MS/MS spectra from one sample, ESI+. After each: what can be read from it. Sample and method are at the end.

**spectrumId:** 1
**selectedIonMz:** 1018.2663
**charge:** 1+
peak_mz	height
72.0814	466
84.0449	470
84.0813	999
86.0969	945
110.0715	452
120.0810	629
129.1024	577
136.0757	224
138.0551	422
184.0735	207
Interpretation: Low-mass fragments fit 120.0810 C8H10N+, 110.0715 C5H8N3+, 86.0969 C5H12N+, 84.0813 C5H10N+, 84.0449 C4H6NO+, 72.0814 C4H10N+. Possible markers: 120.0810 (phenylalanine immonium), 110.0715 (histidine immonium), 84.0813 (lysine or pipecolate immonium). tR 350 s.

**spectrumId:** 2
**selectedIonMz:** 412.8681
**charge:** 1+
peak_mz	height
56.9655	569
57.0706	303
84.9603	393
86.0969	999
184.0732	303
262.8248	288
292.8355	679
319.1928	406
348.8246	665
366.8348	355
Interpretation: Low-mass fragments fit 86.0969 C5H12N+, 57.0706 C4H9+. tR 352 s.

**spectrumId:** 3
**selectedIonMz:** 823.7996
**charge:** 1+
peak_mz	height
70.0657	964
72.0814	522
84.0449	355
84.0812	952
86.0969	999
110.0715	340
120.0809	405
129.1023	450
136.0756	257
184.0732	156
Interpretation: Low-mass fragments fit 120.0809 C8H10N+, 110.0715 C5H8N3+, 86.0969 C5H12N+, 84.0812 C5H10N+, 84.0449 C4H6NO+, 72.0814 C4H10N+, 70.0657 C4H8N+. Possible markers: 120.0809 (phenylalanine immonium), 110.0715 (histidine immonium), 84.0812 (lysine or pipecolate immonium). tR 356 s.

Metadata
Organism: Mus musculus
Instrument: Q Exactive
Latitude and longitude as deposited: 35.19 N, 97.44 W
Material: heart slices
Extract: methanol-water (1:1)
Method: C8 column, positive mode, Q Exactive
Dataset: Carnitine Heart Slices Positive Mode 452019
